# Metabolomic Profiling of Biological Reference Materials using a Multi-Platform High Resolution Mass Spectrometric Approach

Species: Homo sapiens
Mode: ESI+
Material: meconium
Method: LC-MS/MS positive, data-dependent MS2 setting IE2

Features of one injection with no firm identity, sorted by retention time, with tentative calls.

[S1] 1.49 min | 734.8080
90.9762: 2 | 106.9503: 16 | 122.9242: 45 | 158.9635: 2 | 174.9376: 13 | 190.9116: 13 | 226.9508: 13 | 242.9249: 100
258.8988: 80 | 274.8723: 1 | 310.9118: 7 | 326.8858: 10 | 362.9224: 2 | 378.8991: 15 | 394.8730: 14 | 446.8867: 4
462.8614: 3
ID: Likely salt cluster ion: C10O10F15Na4K2+. Confidence 0.88.

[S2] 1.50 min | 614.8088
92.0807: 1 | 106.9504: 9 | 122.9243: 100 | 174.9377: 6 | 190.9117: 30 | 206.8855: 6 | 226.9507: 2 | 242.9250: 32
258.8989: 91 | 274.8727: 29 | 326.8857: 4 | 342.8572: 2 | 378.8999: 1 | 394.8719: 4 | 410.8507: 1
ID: Likely inorganic or metal-containing ion. Confidence 0.80.

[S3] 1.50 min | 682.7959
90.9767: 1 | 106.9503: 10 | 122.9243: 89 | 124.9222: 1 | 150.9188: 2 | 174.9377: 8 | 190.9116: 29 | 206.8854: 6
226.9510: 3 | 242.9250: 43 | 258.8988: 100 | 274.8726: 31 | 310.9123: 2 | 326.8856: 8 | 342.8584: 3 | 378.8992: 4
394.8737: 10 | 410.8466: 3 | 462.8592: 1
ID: Likely inorganic or metal-containing ion. Confidence 0.80.

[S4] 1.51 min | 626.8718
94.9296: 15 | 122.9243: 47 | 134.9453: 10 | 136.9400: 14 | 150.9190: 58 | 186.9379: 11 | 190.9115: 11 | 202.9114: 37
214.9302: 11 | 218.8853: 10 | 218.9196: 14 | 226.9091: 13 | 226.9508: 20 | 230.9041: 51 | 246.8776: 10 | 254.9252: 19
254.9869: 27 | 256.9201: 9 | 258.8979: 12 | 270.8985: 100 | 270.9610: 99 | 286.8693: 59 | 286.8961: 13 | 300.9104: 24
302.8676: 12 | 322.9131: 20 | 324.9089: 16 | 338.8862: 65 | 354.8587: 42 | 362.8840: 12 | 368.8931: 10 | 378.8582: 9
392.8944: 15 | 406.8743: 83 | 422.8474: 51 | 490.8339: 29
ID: Likely inorganic or metal-containing ion. Confidence 0.65.

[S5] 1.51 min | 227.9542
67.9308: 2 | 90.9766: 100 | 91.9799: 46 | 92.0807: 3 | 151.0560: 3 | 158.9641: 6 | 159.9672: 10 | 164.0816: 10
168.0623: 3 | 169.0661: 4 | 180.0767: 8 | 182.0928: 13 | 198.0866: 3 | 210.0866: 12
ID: Likely inorganic or metal-containing ion. Confidence 0.80.

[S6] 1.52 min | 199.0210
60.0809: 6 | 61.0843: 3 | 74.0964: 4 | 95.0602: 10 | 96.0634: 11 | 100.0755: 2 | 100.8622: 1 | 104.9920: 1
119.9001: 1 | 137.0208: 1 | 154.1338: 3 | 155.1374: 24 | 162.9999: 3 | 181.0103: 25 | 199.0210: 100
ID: C6H8NaO6+; most likely C6H8O6 as [M+Na]+. No structure assigned.

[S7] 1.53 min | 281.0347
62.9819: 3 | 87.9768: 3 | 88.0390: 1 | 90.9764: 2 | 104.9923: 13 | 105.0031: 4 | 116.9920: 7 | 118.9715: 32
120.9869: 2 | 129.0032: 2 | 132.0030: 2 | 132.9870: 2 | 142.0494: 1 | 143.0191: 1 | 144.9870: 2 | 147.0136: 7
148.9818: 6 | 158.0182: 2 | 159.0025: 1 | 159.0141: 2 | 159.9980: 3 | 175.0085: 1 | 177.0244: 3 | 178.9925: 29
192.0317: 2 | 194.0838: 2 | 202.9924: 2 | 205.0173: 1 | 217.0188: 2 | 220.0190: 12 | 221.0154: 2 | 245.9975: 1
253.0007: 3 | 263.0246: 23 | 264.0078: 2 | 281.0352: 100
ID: Mass differences fit H2O to 263.0246. Formula candidates: C8H14N2O5PS+ (86% of fragment height). Top candidate: [M+H]+ of C8H13N2O5PS. Under C8H14N2O5PS+: fragments: 264.0078 C8H11NO5PS+, 263.0246 C8H12N2O4PS+, 220.0190 C7H11NO3PS+, 202.9924 C7H8O3PS+, 178.9925 C5H8O3PS+. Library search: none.

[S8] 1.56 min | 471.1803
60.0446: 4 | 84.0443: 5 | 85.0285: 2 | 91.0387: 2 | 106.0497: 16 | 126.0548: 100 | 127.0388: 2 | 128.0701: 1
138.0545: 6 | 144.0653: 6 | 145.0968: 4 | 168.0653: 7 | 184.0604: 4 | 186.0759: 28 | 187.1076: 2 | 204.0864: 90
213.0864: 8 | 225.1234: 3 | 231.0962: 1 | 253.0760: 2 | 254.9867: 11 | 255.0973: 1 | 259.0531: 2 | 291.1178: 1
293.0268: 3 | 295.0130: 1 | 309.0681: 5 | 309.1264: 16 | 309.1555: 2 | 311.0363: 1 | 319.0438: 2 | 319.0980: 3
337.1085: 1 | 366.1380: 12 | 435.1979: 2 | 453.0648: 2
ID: By mass alone: 168.0653 C8H10NO3+, 144.0653 C6H10NO3+, 138.0545 C7H8NO2+, 126.0548 C6H8NO2+, 106.0497 C3H8NO3+, 84.0443 C4H6NO+. No confident formula. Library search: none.
